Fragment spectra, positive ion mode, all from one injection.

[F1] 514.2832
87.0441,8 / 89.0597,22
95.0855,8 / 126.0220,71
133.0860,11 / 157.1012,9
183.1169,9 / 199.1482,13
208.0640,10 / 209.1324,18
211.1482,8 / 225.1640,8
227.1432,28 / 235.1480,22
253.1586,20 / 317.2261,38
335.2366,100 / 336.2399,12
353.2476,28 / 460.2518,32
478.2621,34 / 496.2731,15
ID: Losses from the precursor: H2O to 496.2731, 2 H2O to 478.2621, 3 H2O to 460.2518. Tentatively 7-oxo-taurodeoxycholate, CC(CCC(=O)NCCS(=O)(=O)O)C1CCC2C3C(=O)CC4CC(O)CCC4(C)C3CC(O)C12C (C26H43NO7S, [M+H]+). Class: Steroids and steroid derivatives. RT 3.8 min.
Chance of each structure for C26H43NO7S [M+H]+: 7-oxo-taurodeoxycholate, CC(CCC(=O)NCCS(=O)(=O)O)C1CCC2C3C(=O)CC4CC(O)CCC4(C)C3CC(O)C12C: 0.54; other: 0.46

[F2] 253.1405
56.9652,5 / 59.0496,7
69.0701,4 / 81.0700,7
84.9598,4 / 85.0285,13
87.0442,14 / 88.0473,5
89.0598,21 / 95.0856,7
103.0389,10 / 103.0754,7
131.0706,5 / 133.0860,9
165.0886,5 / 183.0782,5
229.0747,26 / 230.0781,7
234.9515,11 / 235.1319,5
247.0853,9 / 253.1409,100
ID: Best ion formula, uncertain: C12H22NaO4+. The call may need more than this one scan. RT 3.4 min.

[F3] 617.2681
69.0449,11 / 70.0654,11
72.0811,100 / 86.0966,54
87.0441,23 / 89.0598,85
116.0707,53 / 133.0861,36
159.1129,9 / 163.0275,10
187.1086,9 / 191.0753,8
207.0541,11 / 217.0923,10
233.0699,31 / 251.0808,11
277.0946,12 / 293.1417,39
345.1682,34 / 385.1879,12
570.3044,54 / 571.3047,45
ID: Fragments with one fitting formula: 89.0598 C4H9O2+, 86.0966 C5H12N+, 72.0811 C4H10N+. Possible markers: 89.0598 (polyethylene glycol unit), 86.0966 (leucine or isoleucine immonium). Formula: undetermined. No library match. RT 2.9 min.

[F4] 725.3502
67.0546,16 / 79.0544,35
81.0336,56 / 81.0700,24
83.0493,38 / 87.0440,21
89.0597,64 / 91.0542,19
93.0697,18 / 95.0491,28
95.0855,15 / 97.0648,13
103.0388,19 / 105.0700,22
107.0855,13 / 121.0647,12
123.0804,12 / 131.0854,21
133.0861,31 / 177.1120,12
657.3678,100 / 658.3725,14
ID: Fragments with one fitting formula: 89.0597 C4H9O2+, 83.0493 C5H7O+, 81.0336 C5H5O+. Possible markers: 89.0597 (polyethylene glycol unit). Ranked ion formulas (unconfirmed): C33H58O15P+ 0.33. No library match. RT 3.1 min.

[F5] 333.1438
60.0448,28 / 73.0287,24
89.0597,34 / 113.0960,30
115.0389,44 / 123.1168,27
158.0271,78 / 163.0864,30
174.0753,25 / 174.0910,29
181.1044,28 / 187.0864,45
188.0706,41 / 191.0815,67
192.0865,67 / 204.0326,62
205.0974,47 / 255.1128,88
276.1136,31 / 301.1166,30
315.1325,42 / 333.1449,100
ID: Losses from the precursor: H2O to 315.1325, C6H10O4 to 187.0864. Likely formula C17H20N2O5 ([M+H]+, ion C17H21N2O5+). A better scan would help confirm this. RT 3.5 min.

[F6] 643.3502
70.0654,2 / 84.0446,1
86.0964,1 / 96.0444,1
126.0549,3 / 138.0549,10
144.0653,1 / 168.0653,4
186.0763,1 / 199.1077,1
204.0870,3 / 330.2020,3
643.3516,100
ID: Fragments with one fitting formula: 168.0653 C8H10NO3+, 138.0549 C7H8NO2+, 126.0549 C6H8NO2+. Formula: undetermined. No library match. RT 3.1 min.

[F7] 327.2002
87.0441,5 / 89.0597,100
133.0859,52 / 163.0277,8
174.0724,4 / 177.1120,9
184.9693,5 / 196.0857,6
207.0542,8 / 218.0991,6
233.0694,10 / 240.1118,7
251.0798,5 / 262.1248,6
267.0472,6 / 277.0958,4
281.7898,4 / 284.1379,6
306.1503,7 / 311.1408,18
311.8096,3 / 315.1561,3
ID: Tentatively heptaethylene glycol, OCCOCCOCCOCCOCCOCCOCCO (C14H30O8, [M+H]+). RT 3.4 min.
Chance of each structure for C14H30O8 [M+H]+: heptaethylene glycol, OCCOCCOCCOCCOCCOCCOCCO: 0.56; other: 0.44

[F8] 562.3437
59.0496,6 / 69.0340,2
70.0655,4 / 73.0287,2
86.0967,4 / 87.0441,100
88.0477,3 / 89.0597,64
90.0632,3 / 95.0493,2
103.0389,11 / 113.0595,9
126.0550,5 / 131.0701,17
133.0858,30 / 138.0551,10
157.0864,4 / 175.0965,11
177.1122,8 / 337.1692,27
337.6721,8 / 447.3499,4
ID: Likely formula C24H48O13 ([M+NH4]+, ion C24H52NO13+). RT 3.1 min.
Chance of each structure for C24H48O13 [M+NH4]+: COC(=O)CCOCCOCCOCCOCCOCCOCCOCCOCCOCCOCCO: 0.40; O=C(O)CCCOCCOCCOCCOCCOCCOCCOCCOCCOCCOCCO (in silico): 0.04; other: 0.56

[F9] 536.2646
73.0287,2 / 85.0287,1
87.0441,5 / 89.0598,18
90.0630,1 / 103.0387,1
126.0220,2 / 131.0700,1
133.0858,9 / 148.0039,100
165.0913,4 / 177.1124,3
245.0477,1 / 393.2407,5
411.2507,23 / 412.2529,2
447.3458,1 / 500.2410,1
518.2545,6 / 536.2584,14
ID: Likely CC(CCC(=O)NCCS(=O)(=O)O)C1CCC2C3C(O)CC4CC(=O)CCC4(C)C3CC(O)C12C or a close isomer (C26H43NO7S, [M+Na]+). Class: Steroids and steroid derivatives. RT 3.8 min.
Chance of each structure for C26H43NO7S [M+Na]+: CC(CCC(=O)NCCS(=O)(=O)O)C1CCC2C3C(O)CC4CC(=O)CCC4(C)C3CC(O)C12C: 0.28; other: 0.72

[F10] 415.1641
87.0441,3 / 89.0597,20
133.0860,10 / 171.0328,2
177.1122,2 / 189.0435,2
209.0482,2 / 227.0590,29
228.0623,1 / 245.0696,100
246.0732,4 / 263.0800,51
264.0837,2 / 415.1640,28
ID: Fragments with one fitting formula: 89.0597 C4H9O2+. Possible markers: 89.0597 (polyethylene glycol unit). Ranked ion formulas (unconfirmed): C16H33O8P2+ 0.16. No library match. RT 3.2 min.

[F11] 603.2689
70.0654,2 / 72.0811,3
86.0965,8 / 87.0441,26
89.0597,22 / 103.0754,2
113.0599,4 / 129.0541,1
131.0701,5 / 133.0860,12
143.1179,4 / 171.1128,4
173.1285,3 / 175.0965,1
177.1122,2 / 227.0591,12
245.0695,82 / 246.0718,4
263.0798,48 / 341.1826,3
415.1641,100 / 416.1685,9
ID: Fragments with one fitting formula: 89.0597 C4H9O2+, 87.0441 C4H7O2+, 86.0965 C5H12N+. Possible markers: 89.0597 (polyethylene glycol unit). Formula: undetermined. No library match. RT 3.2 min.

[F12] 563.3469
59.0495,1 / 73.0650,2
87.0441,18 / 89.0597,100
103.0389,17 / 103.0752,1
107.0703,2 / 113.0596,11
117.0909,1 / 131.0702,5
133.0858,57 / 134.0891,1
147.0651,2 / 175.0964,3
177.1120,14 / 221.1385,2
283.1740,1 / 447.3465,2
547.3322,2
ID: Fragments with one fitting formula: 103.0389 C4H7O3+, 89.0597 C4H9O2+, 87.0441 C4H7O2+. Possible markers: 89.0597 (polyethylene glycol unit). Formula: undetermined. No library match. RT 2.9 min.

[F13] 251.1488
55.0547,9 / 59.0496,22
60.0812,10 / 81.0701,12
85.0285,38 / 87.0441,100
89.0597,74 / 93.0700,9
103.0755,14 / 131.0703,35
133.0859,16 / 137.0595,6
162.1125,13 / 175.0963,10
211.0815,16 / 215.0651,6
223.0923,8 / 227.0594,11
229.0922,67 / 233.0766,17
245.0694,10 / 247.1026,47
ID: Best ion formula, uncertain: C11H23O6+. RT 3.2 min.

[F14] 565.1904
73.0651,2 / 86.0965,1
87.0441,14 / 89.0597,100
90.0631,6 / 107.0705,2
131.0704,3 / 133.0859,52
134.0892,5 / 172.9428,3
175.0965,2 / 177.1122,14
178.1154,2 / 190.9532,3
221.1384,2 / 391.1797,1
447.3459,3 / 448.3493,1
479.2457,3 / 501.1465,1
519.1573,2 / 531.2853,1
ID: Best ion formula, uncertain: C27H33O13+. The call may need more than this one scan. RT 3.5 min.
Chance of each structure for C27H32O13 [M+H]+: CC1OC(OCC2OC(Oc3cc(O)c4c(c3)OC(c3ccccc3)CC4=O)C(O)C(O)C2O)C(O)C(O)C1O: 0.11; Pinocembrin 7-rhamnosylglucoside, CC1OC(OC2C(Oc3cc(O)c4c(c3)OC(c3ccccc3)CC4=O)OC(CO)C(O)C2O)C(O)C(O)C1O: 0.08; other: 0.81

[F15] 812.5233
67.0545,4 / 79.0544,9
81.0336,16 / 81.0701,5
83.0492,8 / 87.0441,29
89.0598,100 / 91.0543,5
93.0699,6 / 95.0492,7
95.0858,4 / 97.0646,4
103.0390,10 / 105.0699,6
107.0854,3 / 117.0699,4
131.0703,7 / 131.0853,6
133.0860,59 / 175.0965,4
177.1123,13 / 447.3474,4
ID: Likely formula C36H74O18 ([M+NH4]+, ion C36H78NO18+). A better scan would help confirm this. RT 3.3 min.
Chance of each structure for C36H74O18 [M+NH4]+: CCC(COCCOCCOCCOCCOCCO)(COCCOCCOCCOCCOCCO)COCCOCCOCCOCCOCCO: 0.26; CCC(COCCOCCOCCOCCO)(COCCOCCOCCOCCO)COCCOCCOCCOCCOCCOCCOCCO (in silico): 0.03; CCC(CO)(COCCOCCOCCOCCOCCOCCOCCO)COCCOCCOCCOCCOCCOCCOCCOCCO (in silico): 0.03; other: 0.68

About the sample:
Species: Homo sapiens
MS platform: Q Exactive
Study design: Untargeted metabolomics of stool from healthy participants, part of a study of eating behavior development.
Clinical group: healthy
Method: C18 RP-UHPLC, Q Exactive, positive mode
Extract: ethanol-water (9:1)
Material: stool
Data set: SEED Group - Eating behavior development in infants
Tags: Metabolomics
